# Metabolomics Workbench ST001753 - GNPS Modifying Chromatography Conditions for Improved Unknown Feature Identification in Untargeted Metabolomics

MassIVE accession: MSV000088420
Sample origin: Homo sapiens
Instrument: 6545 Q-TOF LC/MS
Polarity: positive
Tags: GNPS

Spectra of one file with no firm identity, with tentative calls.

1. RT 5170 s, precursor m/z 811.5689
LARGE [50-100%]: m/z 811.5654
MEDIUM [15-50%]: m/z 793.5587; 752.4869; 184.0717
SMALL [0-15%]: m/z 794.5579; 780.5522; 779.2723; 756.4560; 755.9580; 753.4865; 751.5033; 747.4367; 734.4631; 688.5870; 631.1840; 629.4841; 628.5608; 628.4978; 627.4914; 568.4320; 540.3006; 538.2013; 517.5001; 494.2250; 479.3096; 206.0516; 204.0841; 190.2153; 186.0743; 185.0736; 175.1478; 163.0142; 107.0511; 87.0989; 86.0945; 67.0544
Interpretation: Losses from the precursor: H2O to 793.5587. Small ions: 67.0544 C5H7+.

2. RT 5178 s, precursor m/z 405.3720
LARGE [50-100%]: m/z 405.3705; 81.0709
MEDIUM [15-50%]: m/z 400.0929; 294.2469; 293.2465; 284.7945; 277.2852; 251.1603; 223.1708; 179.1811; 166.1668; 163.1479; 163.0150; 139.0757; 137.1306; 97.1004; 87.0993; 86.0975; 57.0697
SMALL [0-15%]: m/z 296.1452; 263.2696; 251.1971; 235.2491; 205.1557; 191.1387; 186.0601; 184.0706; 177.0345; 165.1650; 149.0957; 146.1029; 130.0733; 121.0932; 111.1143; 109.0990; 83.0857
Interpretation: Small ions: 163.1479 C12H19+, 139.0757 C8H11O2+, 97.1004 C7H13+, 83.0857 C6H11+, 57.0697 C4H9+.

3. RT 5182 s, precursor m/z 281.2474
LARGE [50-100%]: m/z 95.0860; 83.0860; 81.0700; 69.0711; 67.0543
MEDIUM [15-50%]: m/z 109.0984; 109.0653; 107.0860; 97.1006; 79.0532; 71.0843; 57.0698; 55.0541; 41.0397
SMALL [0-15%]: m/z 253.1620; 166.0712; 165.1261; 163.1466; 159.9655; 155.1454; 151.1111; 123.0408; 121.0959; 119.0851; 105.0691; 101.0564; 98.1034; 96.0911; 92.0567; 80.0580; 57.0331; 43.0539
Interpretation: Ion formula C18H33O2+; adduct and structure open. This scan alone may not settle the call. Estimated probability 0.98.
Fragment ions: 43.0539 C3H7+; 55.0541 C4H7+; 57.0331 C3H5O+; 57.0698 C4H9+; 67.0543 C5H7+; 79.0532 C6H7+; 81.0700 C6H9+; 83.0860 C6H11+; 95.0860 C7H11+; 97.1006 C7H13+; 105.0691 C8H9+; 107.0860 C8H11+; 109.0653 C7H9O+; 119.0851 C9H11+; 151.1111 C10H15O+

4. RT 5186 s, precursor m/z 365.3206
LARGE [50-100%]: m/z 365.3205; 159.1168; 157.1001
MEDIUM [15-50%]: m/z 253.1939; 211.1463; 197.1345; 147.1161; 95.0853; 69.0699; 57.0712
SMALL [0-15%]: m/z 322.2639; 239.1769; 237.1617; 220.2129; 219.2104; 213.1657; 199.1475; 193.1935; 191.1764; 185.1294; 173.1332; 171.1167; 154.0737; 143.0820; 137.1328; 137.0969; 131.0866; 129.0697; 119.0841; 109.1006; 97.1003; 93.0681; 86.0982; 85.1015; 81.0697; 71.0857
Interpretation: Tentative composition C27H41+. Estimated probability 0.78.
Fragment ions: 69.0699 C5H9+; 71.0857 C5H11+; 81.0697 C6H9+; 85.1015 C6H13+; 95.0853 C7H11+; 97.1003 C7H13+; 109.1006 C8H13+; 129.0697 C10H9+; 137.1328 C10H17+; 147.1161 C11H15+; 157.1001 C12H13+; 159.1168 C12H15+; 171.1167 C13H15+; 173.1332 C13H17+; 199.1475 C15H19+; 219.2104 C16H27+; 253.1939 C19H25+; 365.3205 C27H41+ precursor

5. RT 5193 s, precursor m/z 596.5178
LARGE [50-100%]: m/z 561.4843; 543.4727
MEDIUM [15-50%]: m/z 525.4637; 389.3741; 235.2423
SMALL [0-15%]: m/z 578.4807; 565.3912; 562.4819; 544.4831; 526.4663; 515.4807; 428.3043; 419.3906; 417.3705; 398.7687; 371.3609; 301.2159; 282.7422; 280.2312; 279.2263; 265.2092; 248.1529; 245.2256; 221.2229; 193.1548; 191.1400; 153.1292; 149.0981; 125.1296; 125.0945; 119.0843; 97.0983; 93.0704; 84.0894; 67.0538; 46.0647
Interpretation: Small ions: 93.0704 C7H9+, 67.0538 C5H7+, 46.0647 C2H8N+.

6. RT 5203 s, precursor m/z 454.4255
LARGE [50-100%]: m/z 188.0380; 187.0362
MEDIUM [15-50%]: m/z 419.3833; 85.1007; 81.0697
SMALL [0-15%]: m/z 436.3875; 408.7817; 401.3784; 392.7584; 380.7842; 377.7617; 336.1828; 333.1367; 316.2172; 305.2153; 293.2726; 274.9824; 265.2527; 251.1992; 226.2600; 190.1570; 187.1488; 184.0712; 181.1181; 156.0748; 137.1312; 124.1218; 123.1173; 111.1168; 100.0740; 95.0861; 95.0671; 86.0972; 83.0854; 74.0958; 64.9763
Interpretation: Small ions: 123.1173 C9H15+, 111.1168 C8H15+, 95.0861 C7H11+, 85.1007 C6H13+, 83.0854 C6H11+, 81.0697 C6H9+, 74.0958 C4H12N+.

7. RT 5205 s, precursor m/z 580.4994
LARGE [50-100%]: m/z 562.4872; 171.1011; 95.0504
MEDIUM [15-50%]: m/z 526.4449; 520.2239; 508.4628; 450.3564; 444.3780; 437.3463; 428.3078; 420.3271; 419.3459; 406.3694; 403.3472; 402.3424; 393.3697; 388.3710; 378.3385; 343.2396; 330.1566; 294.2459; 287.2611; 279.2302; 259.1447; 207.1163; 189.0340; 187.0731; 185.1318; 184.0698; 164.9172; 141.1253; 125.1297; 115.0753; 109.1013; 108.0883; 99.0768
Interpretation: Small ions: 115.0753 C6H11O2+, 109.1013 C8H13+.

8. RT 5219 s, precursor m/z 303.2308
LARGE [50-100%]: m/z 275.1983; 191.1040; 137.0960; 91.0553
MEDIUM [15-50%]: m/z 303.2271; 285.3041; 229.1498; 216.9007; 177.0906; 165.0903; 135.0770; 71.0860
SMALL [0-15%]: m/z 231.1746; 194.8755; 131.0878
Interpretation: Ion formula C20H31O2+; adduct and structure open. This scan alone may not settle the call.

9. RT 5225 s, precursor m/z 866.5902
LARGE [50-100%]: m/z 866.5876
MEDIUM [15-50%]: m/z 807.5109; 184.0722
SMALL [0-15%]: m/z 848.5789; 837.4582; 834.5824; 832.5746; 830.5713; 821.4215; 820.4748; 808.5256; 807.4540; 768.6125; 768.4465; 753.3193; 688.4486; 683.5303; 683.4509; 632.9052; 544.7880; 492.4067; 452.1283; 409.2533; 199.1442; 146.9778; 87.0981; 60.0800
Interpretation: Tentative composition C48H85NO10P+. Likely class: Glycerophospholipids. Estimated probability 0.81.
Fragment ions: 60.0800 C3H10N+; 184.0722 C5H15NO4P+; 409.2533 C30H33O+; 848.5789 C48H83NO9P+ (H2O lost); 866.5876 C48H85NO10P+ precursor

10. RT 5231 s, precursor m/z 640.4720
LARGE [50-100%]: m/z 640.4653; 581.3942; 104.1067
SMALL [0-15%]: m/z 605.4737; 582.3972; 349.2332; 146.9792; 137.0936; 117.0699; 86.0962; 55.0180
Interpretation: Small ions: 104.1067 C5H14NO+, 86.0962 C5H12N+.

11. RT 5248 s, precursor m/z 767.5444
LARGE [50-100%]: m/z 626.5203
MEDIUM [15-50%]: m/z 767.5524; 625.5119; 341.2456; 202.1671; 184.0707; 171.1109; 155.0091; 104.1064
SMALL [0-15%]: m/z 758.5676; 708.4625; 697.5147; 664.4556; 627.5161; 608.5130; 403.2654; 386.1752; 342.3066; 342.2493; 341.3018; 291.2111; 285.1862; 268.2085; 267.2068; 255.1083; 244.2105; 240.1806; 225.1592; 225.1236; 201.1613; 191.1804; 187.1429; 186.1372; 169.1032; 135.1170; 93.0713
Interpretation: Small ions: 135.1170 C10H15+, 104.1064 C5H14NO+.

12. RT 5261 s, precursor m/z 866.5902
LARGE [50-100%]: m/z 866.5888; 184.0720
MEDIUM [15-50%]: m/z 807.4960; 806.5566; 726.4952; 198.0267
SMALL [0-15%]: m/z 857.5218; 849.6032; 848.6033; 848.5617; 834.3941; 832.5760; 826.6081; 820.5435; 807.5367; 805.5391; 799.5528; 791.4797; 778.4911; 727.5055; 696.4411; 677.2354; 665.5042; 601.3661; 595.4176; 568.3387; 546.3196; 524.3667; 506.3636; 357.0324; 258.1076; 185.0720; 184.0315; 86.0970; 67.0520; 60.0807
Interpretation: Tentative composition C48H85NO10P+. Likely class: Glycerophospholipids. Estimated probability 0.74.
Fragment ions: 60.0807 C3H10N+; 86.0970 C5H12N+; 184.0720 C9H12O4+•; 546.3196 C27H49NO8P+; 568.3387 C30H51NO7P+; 805.5391 C46H78O9P+ (C2H7NO lost); 807.5367 C45H78NO9P+•; 820.5435 C46H79NO9P+ (C2H6O lost); 866.5888 C48H85NO10P+ precursor

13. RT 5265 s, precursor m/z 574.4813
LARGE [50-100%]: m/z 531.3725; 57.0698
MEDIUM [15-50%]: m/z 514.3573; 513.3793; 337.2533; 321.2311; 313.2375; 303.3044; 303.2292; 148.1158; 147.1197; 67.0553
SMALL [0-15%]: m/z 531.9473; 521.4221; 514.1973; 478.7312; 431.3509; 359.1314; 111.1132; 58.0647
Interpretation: Small ions: 58.0647 C3H8N+, 57.0698 C4H9+.

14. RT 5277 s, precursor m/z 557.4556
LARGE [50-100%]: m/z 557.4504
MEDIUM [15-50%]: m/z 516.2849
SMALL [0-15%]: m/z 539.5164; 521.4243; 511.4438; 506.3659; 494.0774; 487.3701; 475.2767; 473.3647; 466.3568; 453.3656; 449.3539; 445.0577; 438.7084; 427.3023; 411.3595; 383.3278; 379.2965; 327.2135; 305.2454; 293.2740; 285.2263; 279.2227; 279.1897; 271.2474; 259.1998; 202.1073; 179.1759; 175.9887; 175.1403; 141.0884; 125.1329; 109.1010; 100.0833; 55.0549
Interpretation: Small ions: 125.1329 C9H17+, 109.1010 C8H13+, 55.0549 C4H7+.

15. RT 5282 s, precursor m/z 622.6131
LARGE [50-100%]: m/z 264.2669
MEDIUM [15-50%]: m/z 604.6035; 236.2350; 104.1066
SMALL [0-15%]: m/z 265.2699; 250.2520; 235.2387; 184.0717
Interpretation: Losses from the precursor: H2O to 604.6035. Small ions: 104.1066 C5H14NO+.

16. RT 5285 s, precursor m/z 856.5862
LARGE [50-100%]: m/z 856.5836; 184.0720
MEDIUM [15-50%]: m/z 797.5123
SMALL [0-15%]: m/z 838.6267; 836.6239; 832.8594; 824.5729; 810.5430; 809.5536; 807.7869; 806.5588; 797.3669; 792.3806; 788.5361; 756.5222; 741.6551; 715.4357; 713.4756; 711.4520; 673.4952; 671.4594; 635.2827; 595.4683; 531.1951; 369.3447; 246.0603; 233.0449; 186.0800; 185.0750; 159.1346; 124.9976; 104.1068
Interpretation: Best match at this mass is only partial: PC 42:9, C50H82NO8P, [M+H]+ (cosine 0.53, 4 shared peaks). Losses from the precursor: C3H9N to 797.5123. Small ions: 104.1068 C5H14NO+.
